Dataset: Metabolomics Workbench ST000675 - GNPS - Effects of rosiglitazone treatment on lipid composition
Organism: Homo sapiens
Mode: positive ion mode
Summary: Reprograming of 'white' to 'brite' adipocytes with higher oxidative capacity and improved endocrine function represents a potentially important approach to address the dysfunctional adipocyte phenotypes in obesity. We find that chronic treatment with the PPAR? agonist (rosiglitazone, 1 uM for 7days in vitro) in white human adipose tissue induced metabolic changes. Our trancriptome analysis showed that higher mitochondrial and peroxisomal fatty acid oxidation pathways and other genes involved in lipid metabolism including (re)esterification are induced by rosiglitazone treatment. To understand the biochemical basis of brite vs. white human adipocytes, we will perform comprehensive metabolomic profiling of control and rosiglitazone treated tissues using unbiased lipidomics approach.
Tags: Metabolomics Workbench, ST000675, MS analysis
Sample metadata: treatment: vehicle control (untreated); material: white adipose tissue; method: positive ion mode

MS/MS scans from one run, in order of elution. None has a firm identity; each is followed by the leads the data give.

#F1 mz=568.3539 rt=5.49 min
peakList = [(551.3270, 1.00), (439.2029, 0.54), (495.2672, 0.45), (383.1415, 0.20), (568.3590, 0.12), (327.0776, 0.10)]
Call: Likely formula C34H47O4P ([M+NH4]+, ion C34H51NO4P+). Confidence 0.90.
Ranked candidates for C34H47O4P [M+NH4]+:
- bis(2,4-ditert-butylphenyl) phenyl phosphate, CC(C)(C)c1ccc(OP(=O)(Oc2ccccc2)Oc2ccc(C(C)(C)C)cc2C(C)(C)C)c(C(C)(C)C)c1 (0.22)
- CC(C)(C)c1ccc(OP(=O)(Oc2ccc(C(C)(C)C)cc2)Oc2ccc(C(C)(C)C)cc2C(C)(C)C)cc1 (in silico) (0.12)
- none of these (0.66)
Peak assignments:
- 568.3590: C34H51NO4P+ (precursor)
- 551.3270: C34H48O4P+ (loss of NH3)
- 495.2672: C30H40O4P+ (loss of C4H11N)
- 439.2029: C26H32O4P+
- 383.1415: C22H24O4P+
- 327.0776: C18H16O4P+

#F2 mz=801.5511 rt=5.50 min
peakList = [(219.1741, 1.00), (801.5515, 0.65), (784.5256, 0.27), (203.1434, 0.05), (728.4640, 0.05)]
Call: [M+NH4]+ of C48H69N3O6; best candidate, uncertain: Irganox 3114, CC(C)(C)c1cc(Cn2c(=O)n(Cc3cc(C(C)(C)C)c(O)c(C(C)(C)C)c3)c(=O)n(Cc3cc(C(C)(C)C)c(O)c(C(C)(C)C)c3)c2=O)cc(C(C)(C)C)c1O. Likely class: Benzene and substituted derivatives. Confidence 0.66.
Ranked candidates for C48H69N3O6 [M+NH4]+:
- Irganox 3114, CC(C)(C)c1cc(Cn2c(=O)n(Cc3cc(C(C)(C)C)c(O)c(C(C)(C)C)c3)c(=O)n(Cc3cc(C(C)(C)C)c(O)c(C(C)(C)C)c3)c2=O)cc(C(C)(C)C)c1O (0.66)
- none of these (0.34)
Peak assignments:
- 801.5515: C48H73N4O6+ (precursor)
- 784.5256: C48H70N3O6+ (loss of NH3)
- 728.4640: C44H62N3O6+ (loss of C4H11N)
- 219.1741: C15H23O+
- 203.1434: C14H19O+

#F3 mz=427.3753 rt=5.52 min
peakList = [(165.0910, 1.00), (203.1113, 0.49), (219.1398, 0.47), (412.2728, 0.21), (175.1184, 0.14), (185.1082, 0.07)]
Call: Ion formula C26H51O4+; adduct and structure open. This scan alone may not settle the call.

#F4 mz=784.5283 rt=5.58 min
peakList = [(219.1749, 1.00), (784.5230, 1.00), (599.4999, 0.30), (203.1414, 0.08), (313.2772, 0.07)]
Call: Likely formula C48H69N3O6 ([M+H]+, ion C48H70N3O6+). Confidence 0.71.
Ranked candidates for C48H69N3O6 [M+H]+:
- Irganox 3114, CC(C)(C)c1cc(Cn2c(=O)n(Cc3cc(C(C)(C)C)c(O)c(C(C)(C)C)c3)c(=O)n(Cc3cc(C(C)(C)C)c(O)c(C(C)(C)C)c3)c2=O)cc(C(C)(C)C)c1O (0.30)
- none of these (0.70)
Peak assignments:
- 784.5230: C48H70N3O6+ (precursor)
- 219.1749: C15H23O+

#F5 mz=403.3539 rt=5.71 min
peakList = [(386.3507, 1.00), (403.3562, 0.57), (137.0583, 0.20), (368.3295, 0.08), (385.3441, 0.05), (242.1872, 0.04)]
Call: Ion formula probably C27H47O2+. This scan alone may not settle the call.

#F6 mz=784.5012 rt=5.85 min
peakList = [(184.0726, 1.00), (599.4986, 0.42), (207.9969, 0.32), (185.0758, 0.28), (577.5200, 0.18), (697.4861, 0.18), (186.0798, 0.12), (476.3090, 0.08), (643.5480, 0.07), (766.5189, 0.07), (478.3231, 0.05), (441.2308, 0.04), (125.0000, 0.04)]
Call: Ion formula probably C40H76NNaO10P+. Confidence 0.67.
Peak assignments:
- 643.5480: C38H75O7+
- 476.3090: C22H48NNaO6P+
- 207.9969: C3H8NNaO6P+

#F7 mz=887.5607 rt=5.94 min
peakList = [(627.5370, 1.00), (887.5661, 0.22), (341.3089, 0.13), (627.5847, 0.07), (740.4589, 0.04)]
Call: A weak lead: PI 38:4, C47H83O13P, [M+H]+. Confidence 0.63.
Peak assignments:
- 887.5661: C47H84O13P+ (precursor)
- 627.5370: C41H71O4+

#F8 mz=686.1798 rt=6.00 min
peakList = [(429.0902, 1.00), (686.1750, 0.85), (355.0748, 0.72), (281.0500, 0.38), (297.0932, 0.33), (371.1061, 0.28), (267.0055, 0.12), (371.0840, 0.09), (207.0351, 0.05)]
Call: Reads as siloxane background ion. Confidence 0.95.

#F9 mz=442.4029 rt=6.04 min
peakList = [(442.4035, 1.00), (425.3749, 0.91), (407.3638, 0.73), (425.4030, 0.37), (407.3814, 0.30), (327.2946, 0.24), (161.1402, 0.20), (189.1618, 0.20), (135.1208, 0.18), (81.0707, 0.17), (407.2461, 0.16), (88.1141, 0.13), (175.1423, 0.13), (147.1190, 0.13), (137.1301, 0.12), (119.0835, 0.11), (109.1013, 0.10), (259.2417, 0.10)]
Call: Ion formula probably C30H52NO+.

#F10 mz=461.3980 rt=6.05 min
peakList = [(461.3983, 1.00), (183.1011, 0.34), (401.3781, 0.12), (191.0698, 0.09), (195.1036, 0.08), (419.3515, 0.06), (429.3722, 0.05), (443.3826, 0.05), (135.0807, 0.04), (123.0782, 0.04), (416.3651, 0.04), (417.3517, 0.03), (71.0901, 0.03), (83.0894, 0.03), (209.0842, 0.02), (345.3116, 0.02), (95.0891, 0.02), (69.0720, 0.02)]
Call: Ion formula probably C30H53O3+. Confidence 0.68.
Peak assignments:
- 461.3983: C30H53O3+ (precursor)
- 429.3722: C29H49O2+ (loss of CH4O)
- 419.3515: C27H47O3+ (loss of C3H6)
- 416.3651: C28H48O2+•
- 401.3781: C28H49O+ (loss of C2H4O2)
- 183.1011: C10H15O3+
- 135.0807: C9H11O+

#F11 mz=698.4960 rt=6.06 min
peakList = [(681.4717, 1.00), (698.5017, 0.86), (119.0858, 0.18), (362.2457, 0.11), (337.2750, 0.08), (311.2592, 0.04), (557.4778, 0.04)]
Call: Precursor loses NH3 to 681.4717. Tentative formulas, best first: C42H68NO7+ (score 0.63, explains 87%). Under C42H68NO7+: fragment formulas: 681.4717 C42H65O7+, 337.2750 C21H37O3+, 311.2592 C19H35O3+, 119.0858 C9H11+.

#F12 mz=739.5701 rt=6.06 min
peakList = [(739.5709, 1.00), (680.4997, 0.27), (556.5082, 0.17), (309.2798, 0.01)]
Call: Likely formula C40H81N2O6P ([M+Na]+, ion C40H81N2NaO6P+). Confidence 0.88.
Peak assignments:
- 739.5709: C40H81N2NaO6P+ (precursor)
- 680.4997: C37H72NNaO6P+ (loss of C3H9N)
- 309.2798: C20H37O2+

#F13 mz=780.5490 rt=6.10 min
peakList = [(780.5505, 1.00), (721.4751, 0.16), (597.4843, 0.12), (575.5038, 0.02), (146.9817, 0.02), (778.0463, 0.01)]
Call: Likely formula C42H80NO8P ([M+Na]+, ion C42H80NNaO8P+). Likely class: Glycerophospholipids. Confidence 0.80.
Peak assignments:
- 780.5505: C42H80NNaO8P+ (precursor)
- 721.4751: C39H71NaO8P+ (loss of C3H9N)
- 146.9817: C2H5NaO4P+

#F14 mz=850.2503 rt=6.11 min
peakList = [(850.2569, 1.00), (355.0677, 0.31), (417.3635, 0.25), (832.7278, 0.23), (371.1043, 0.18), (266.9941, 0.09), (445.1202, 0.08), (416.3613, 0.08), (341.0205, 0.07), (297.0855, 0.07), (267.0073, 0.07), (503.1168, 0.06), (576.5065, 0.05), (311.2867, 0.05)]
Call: Reads as siloxane background ion. This scan alone may not settle the call. Confidence 0.93.

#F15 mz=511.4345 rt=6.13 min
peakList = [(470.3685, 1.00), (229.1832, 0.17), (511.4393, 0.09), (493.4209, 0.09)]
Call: Ion formula probably C31H59O5+. Some main peaks are unassigned, so the spectrum may be mixed.
